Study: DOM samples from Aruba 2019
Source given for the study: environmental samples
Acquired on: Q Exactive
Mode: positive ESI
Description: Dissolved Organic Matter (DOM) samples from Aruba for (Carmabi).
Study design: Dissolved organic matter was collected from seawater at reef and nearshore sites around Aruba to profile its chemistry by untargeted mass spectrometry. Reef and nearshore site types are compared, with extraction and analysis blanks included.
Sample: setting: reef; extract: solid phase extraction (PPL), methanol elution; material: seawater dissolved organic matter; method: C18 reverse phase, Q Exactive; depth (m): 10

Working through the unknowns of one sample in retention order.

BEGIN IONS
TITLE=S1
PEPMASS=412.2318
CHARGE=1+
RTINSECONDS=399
412.232 942 C21H34NO7+ (precursor)
395.168 657
377.197 550 C21H29O6+ loss of H2O + NH3
377.159 999
366.225 485
359.186 563 C21H27O5+ loss of 2 H2O + NH3
359.148 564
349.164 528 C19H25O6+ loss of C2H9NO
331.154 804 C19H23O5+ loss of C2H11NO2
313.180 377 C20H25O3+ loss of CH9NO4
END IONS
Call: Ion formula probably C21H34NO7+. Confidence 0.76.

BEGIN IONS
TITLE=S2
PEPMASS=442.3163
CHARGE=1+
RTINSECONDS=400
407.216 189
407.160 190
389.201 138
389.152 130
361.163 140
353.247 201 C24H33O2+ loss of H11NO4
203.106 148 C13H15O2+
117.091 214 C6H13O2+
117.055 999 C5H9O3+
101.060 160 C5H9O2+
END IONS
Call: Ion formula probably C24H44NO6+. Confidence 0.81.

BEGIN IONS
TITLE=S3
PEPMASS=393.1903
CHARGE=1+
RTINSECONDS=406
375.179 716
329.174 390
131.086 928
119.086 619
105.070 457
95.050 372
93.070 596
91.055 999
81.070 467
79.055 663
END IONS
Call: Small ions: 131.086 C10H11+, 119.086 C9H11+, 105.070 C8H9+, 93.070 C7H9+, 91.055 C7H7+, 81.070 C6H9+. No confident formula. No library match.

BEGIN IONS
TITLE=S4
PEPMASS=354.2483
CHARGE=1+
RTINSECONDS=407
337.164 140
319.191 65
319.155 192
301.144 81
291.159 88
273.149 99
245.154 51
145.086 61 C7H13O3+
117.091 102 C6H13O2+
87.045 999 C4H7O2+
END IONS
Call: Likely formula C16H32O7 ([M+NH4]+, ion C16H36NO7+). Confidence 0.82.

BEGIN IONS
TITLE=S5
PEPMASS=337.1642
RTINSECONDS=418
337.162 191 C18H25O6+ (precursor)
319.154 119 C18H23O5+ loss of H2O
259.133 128 C16H19O3+ loss of C2H6O3
248.121 380 C18H16O+•
247.117 145 C11H19O6+ loss of C7H6
129.055 162 C6H9O3+
112.048 117
111.044 183 C6H7O2+
102.063 514
101.060 999 C5H9O2+
END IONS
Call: Likely formula C18H24O6 ([M+H]+, ion C18H25O6+). Confidence 0.79.

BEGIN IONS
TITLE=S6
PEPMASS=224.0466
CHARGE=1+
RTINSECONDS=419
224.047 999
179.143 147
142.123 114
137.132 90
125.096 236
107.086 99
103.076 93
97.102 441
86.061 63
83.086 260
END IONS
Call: Small ions: 107.086 C8H11+, 86.061 C4H8NO+. No confident formula. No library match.

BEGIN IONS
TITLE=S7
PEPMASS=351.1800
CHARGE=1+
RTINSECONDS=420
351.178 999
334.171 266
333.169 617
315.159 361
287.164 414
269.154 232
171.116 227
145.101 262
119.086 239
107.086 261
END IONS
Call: Precursor loses H2O to 333.169, 2 H2O to 315.159, CH2O2 + H2O to 287.164, C6H12O6 to 171.116. Candidate ion formulas, none certain: C19H27O6+, score 0.94. The first would be C19H26O6 as [M+H]+. Under C19H27O6+: fragment formulas: 333.169 C19H25O5+, 315.159 C19H23O4+, 287.164 C18H23O3+, 269.154 C18H21O2+, 171.116 C13H15+, 145.101 C11H13+, 119.086 C9H11+, 107.086 C8H11+. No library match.

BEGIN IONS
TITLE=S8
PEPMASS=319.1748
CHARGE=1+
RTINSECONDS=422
301.143 45
273.149 37
247.117 93 C11H19O6+ loss of C4H8O
147.065 124 C6H11O4+ loss of C9H16O3
135.117 44 C10H15+ loss of C5H12O7
129.055 169 C6H9O3+ loss of C9H18O4
111.044 198 C6H7O2+
101.060 999 C5H9O2+
95.086 32
83.050 45 C5H7O+
END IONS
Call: Likely formula C15H26O7 ([M+H]+, ion C15H27O7+). Confidence 0.89.
Candidates for C15H26O7 [M+H]+, with the chance of each: 14% 5-[6-(4-hydroxybutoxy)-6-oxohexanoyl]oxypentanoic acid, O=C(O)CCCCOC(=O)CCCCC(=O)OCCCCO | 86% something else

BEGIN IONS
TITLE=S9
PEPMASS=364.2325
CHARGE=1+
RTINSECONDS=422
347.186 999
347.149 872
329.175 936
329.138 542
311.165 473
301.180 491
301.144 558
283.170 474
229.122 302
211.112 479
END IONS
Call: No confident formula. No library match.

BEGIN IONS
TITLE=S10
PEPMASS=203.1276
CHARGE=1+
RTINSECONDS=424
203.128 252 C10H19O4+ (precursor)
153.091 137 C9H13O2+ loss of CH6O2
135.080 216 C9H11O+ loss of CH8O3
125.096 999 C8H13O+ loss of C2H6O3
107.086 336 C8H11+ loss of C2H8O4
97.102 862 C7H13+ loss of C3H6O4
93.070 78 C7H9+ loss of C3H10O4
83.086 240 C6H11+ loss of C4H8O4
81.071 87 C6H9+ loss of C4H10O4
79.055 108 C6H7+ loss of C4H12O4
END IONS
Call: Tentatively COC(=O)CCCCCCCC(=O)O (C10H18O4, [M+H]+). Confidence 0.65.
Candidates for C10H18O4 [M+H]+, with the chance of each: 65% COC(=O)CCCCCCCC(=O)O | 9% Sebacic acid, O=C(O)CCCCCCCCC(=O)O | 26% something else

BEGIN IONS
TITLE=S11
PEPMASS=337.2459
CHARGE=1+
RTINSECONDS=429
337.246 999 C17H34N2NaO3+ (precursor)
319.153 235
279.240 634 C15H32N2NaO+ loss of C2H2O2
273.148 166
235.132 328
234.183 451 C13H25NNaO+ loss of C4H9NO2
212.201 321 C13H26NO+ loss of C4H8NNaO2
151.075 225 C9H11O2+ loss of C8H23N2NaO
126.053 454 C4H9NNaO2+
107.086 162 C8H11+
END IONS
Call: Ion formula probably C17H34N2NaO3+. Confidence 0.59.
Candidates for C17H34N2O3 [M+Na]+, with the chance of each: 17% 2-[3-(decanoylamino)propyl-dimethylazaniumyl]acetate, CCCCCCCCCC(=O)NCCC[N+](C)(C)CC(=O)[O-] | 5% CCCCCCCCCCC(=O)NCCN(CC)CC(=O)O (in silico) | 78% something else

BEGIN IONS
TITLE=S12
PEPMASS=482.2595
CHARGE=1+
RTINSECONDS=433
447.194 312
249.134 234 C11H21O6+
217.107 970 C10H17O5+
187.096 999 C9H15O4+
173.081 436 C8H13O4+
161.081 328 C7H13O4+
155.070 926 C8H11O3+
129.055 292 C6H9O3+
115.076 251 C6H11O2+
111.044 505 C6H7O2+
END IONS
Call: Likely formula C21H36O11 ([M+NH4]+, ion C21H40NO11+). Confidence 0.88.

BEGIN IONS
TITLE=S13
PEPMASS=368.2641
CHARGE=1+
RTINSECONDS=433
351.180 220
351.143 64
333.170 278
315.159 129
305.174 135
287.165 162
269.154 72
259.169 85
245.154 61
101.060 999 C5H9O2+
END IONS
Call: Likely formula C17H34O7 ([M+NH4]+, ion C17H38NO7+). Confidence 0.90.

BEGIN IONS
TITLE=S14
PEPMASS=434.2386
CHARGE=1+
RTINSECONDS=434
345.155 147 C16H25O8+ loss of C4H11NO
344.976 100
327.143 88
309.134 128
217.107 254 C10H17O5+
199.096 354 C10H15O4+
145.050 999 C6H9O4+
129.055 109 C6H9O3+
111.045 154 C6H7O2+
101.060 118 C5H9O2+
END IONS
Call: Likely formula C20H32O9 ([M+NH4]+, ion C20H36NO9+). A better scan would help confirm this. Confidence 0.81.

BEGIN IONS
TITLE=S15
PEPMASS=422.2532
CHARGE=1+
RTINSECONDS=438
405.191 196
387.221 765
387.180 154
369.169 131
359.184 120
267.175 173
215.127 347 C11H19O4+
203.107 999 C13H15O2+
185.096 439 C13H13O+
129.055 121 C6H9O3+
END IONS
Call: Likely formula C23H32O6 ([M+NH4]+, ion C23H36NO6+). Confidence 0.82.

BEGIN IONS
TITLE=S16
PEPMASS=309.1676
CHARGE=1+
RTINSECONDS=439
309.168 999 C15H26NaO5+ (precursor)
291.163 242
263.164 151
245.153 244
179.107 207 C11H15O2+ loss of C4H11NaO3
145.101 130 C11H13+ loss of C4H13NaO5
137.096 122 C9H13O+ loss of C6H13NaO4
123.081 221 C8H11O+ loss of C7H15NaO4
119.086 180 C9H11+ loss of C6H15NaO5
105.070 126 C8H9+
END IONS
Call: The ion is C15H26NaO5+. May be an in-source fragment. Confidence 0.92.

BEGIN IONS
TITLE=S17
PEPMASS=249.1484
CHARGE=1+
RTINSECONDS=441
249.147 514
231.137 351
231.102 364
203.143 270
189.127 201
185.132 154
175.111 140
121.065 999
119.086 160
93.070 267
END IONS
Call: Precursor loses H2O to 231.137, CH2O2 to 203.143, C2H4O2 to 189.127, CH2O2 + H2O to 185.132. Small ions: 121.065 C8H9O+, 119.086 C9H11+, 93.070 C7H9+. No confident formula. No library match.

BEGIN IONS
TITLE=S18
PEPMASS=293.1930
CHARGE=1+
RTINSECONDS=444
293.195 999 C18H29OS+ (precursor)
275.166 83
223.115 119 C13H19OS+ loss of C5H10
195.084 535 C11H15OS+ loss of C7H14
187.112 58 C13H15O+ loss of C5H14S
181.068 200 C10H13OS+ loss of C8H16
167.053 91 C9H11OS+ loss of C9H18
139.021 643 C7H7OS+ loss of C11H22
119.086 57 C9H11+ loss of C9H18OS
111.117 769 C8H15+ loss of C10H14OS
END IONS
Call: Ion formula probably C18H29OS+. A better scan would help confirm this. Confidence 0.89.

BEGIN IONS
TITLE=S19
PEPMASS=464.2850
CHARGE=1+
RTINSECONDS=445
447.202 189
429.190 189
411.220 130
329.159 229
201.112 999 C10H17O4+
183.102 128 C10H15O3+
147.065 402 C6H11O4+
129.055 407 C6H9O3+
111.045 315 C6H7O2+
101.060 127 C5H9O2+
END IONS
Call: Likely formula C22H38O9 ([M+NH4]+, ion C22H42NO9+). Confidence 0.83.

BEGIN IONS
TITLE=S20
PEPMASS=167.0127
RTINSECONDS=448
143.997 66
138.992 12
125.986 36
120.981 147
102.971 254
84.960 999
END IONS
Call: Reads as inorganic or metal-containing ion. Confidence 0.80.

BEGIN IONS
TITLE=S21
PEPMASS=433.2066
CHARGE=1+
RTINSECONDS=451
415.168 92
389.180 108 C18H29O9+ loss of C2H4O
226.181 94
217.106 118 C10H17O5+
173.082 177 C8H13O4+
159.117 94 C12H15+
155.070 999 C8H11O3+
111.044 183 C6H7O2+
105.070 98 C8H9+
83.050 111 C5H7O+
END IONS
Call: Tentatively 1,4,7,14,17,20-hexaoxacyclohexacosane-8,13,21,26-tetrone, O=C1CCCCC(=O)OCCOCCOC(=O)CCCCC(=O)OCCOCCO1 or a related isomer (C20H32O10, [M+H]+). Likely class: Carboxylic acids and derivatives. Confidence 0.51.
Candidates for C20H32O10 [M+H]+, with the chance of each: 37% 1,4,7,14,17,20-hexaoxacyclohexacosane-8,13,21,26-tetrone, O=C1CCCCC(=O)OCCOCCOC(=O)CCCCC(=O)OCCOCCO1 | 63% something else

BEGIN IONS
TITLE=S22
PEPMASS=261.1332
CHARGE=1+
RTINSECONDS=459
243.101 73
161.081 325 C7H13O4+ loss of C5H8O2
143.070 404 C7H11O3+ loss of C5H10O3
129.055 577 C6H9O3+ loss of C6H12O3
115.076 625 C6H11O2+ loss of C6H10O4
111.044 853 C6H7O2+ loss of C6H14O4
107.086 78 C8H11+ loss of C4H10O6
101.060 999 C5H9O2+ loss of C7H12O4
97.065 105 C6H9O+ loss of C6H12O5
83.050 194 C5H7O+ loss of C7H14O5
END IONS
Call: Likely formula C12H20O6 ([M+H]+, ion C12H21O6+). Confidence 0.89.

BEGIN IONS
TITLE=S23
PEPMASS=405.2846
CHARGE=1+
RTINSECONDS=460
295.227 439 C18H31O3+ loss of C3H10O4
277.216 999 C18H29O2+ loss of C3H12O5
165.127 272 C11H17O+
139.112 168 C9H15O+
121.101 249 C9H13+
119.086 160 C9H11+
113.096 211 C7H13O+
95.086 220 C7H11+
85.102 173 C6H13+
81.070 217 C6H9+
END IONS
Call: A weak lead: MG 18:1;O3, C21H40O7, [M+H]+. Confidence 0.52.

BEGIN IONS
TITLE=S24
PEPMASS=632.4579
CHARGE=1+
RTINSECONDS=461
249.169 280 C12H25O5+
191.128 588 C9H19O4+
173.117 786 C9H17O3+
133.086 999 C6H13O3+
117.091 577 C6H13O2+
115.076 877 C6H11O2+
113.060 472 C6H9O2+
99.081 195 C6H11O+
97.065 329 C6H9O+
75.045 727 C3H7O2+
END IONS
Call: Tentatively CC(O)COC(C)COC(C)COC(COCC(C)OCC(C)OC(C)CO)COCC(C)OCC(C)OC(C)CO or a related isomer (C30H62O12, [M+NH4]+). Confidence 0.51.

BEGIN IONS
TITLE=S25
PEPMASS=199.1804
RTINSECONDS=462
199.180 649 C11H23N2O+ (precursor)
170.178 109
157.101 91
143.118 999 C7H15N2O+ loss of C4H8
141.139 123 C8H17N2+ loss of C3H6O
125.003 98
121.101 144 C9H13+ loss of C2H10N2O
107.086 113 C8H11+ loss of C3H12N2O
106.993 90
93.070 80 C7H9+ loss of C4H14N2O
END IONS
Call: Likely formula C11H22N2O ([M+H]+, ion C11H23N2O+). Confidence 0.82.

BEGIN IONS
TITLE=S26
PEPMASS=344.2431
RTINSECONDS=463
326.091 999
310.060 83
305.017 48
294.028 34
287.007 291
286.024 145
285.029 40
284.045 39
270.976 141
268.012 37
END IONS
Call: The ion is C18H34NO5+. A better scan would help confirm this. Some main peaks are unassigned, so the spectrum may be mixed.

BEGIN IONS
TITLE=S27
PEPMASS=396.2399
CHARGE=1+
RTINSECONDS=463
361.203 376
361.164 269
343.193 954
325.180 255
279.232 999
123.117 354 C9H15+
121.101 289 C9H13+
109.101 497 C8H13+
95.086 788 C7H11+
81.070 762 C6H9+
END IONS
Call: Likely formula C18H34O6S ([M+NH4]+, ion C18H38NO6S+). Confidence 0.90.
Candidates for C18H34O6S [M+NH4]+, with the chance of each: 6% O=C(O)CCCCCCCC1OC1CCCCCCCCS(=O)(=O)O (in silico) | 5% 9-(3-heptyloxiran-2-yl)-9-sulfononanoic acid, CCCCCCCC1OC1C(CCCCCCCC(=O)O)S(=O)(=O)O | 3% 8-(3-octyloxiran-2-yl)-8-sulfooctanoic acid, CCCCCCCCC1OC1C(CCCCCCC(=O)O)S(=O)(=O)O | 86% something else

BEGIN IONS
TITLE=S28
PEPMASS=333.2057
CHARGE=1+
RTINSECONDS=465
333.206 228 C20H29O4+ (precursor)
315.196 496 C20H27O3+ loss of H2O
315.159 141
297.185 999 C20H25O2+ loss of 2 H2O
279.173 385
269.190 146 C19H25O+ loss of CH2O2 + H2O
251.180 176 C19H23+ loss of CH6O4
237.164 195 C18H21+ loss of C2H8O4
133.102 209 C10H13+
95.086 155 C7H11+
END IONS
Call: Likely formula C20H28O4 ([M+H]+, ion C20H29O4+). Confidence 0.84.

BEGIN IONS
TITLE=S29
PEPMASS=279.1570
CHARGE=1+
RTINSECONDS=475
279.157 999 C14H24NaO4+ (precursor)
261.148 119
243.139 61
233.154 71
215.143 61
149.023 81
135.080 49 C9H11O+ loss of C5H13NaO3
123.081 50 C8H11O+ loss of C6H13NaO3
119.085 52 C9H11+ loss of C5H13NaO4
80.948 51
END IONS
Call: Likely formula C14H24O4 ([M+Na]+, ion C14H24NaO4+). Another ion of the same compound would help confirm this. Confidence 0.75.

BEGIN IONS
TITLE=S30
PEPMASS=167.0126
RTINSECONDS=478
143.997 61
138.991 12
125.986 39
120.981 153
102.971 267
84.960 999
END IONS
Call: Reads as inorganic or metal-containing ion. Confidence 0.80.

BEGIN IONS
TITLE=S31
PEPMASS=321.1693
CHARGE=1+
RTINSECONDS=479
321.168 999 C18H25O5+ (precursor)
303.159 242 C18H23O4+ loss of H2O
257.153 176
235.096 188 C13H15O4+ loss of C5H10O
229.158 163 C16H21O+ loss of C2H4O4
149.023 594 C8H5O3+ loss of C10H20O2
119.086 136 C9H11+
109.101 130 C8H13+
101.060 157 C5H9O2+
97.065 208 C6H9O+
END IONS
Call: Likely formula C18H24O5 ([M+H]+, ion C18H25O5+). A better scan would help confirm this. Confidence 0.85.

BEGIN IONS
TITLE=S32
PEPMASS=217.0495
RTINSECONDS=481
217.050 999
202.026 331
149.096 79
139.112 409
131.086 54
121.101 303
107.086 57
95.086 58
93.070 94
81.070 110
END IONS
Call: Ion formula probably C12H9O4+. This spectrum alone may not be enough to confirm it.

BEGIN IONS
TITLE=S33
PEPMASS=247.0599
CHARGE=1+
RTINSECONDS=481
247.060 999 C13H11O5+ (precursor)
232.036 486 C12H8O5+•
217.013 439
189.018 8
187.112 5
124.087 81
END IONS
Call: Likely Isopimpinellin, COc1c2ccoc2c(OC)c2oc(=O)ccc12 (C13H10O5, [M+H]+). Confidence 0.75.
Candidates for C13H10O5 [M+H]+, with the chance of each: 75% Isopimpinellin, COc1c2ccoc2c(OC)c2oc(=O)ccc12 | 3% 3,4-dimethoxyfuro[3,2-g]chromen-7-one, COc1coc2cc3oc(=O)ccc3c(OC)c12 | 3% 4,9-dimethoxyfuro[3,2-g]chromen-5-one, COc1c2occc2c(OC)c2c(=O)ccoc12 | 19% something else

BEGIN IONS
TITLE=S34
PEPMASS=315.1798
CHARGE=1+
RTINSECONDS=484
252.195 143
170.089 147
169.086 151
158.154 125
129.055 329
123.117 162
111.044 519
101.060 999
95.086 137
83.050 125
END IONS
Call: Small ions: 169.086 C9H13O3+, 158.154 C9H20NO+, 129.055 C6H9O3+, 123.117 C9H15+, 111.044 C6H7O2+, 101.060 C5H9O2+, 95.086 C7H11+. No confident formula. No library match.
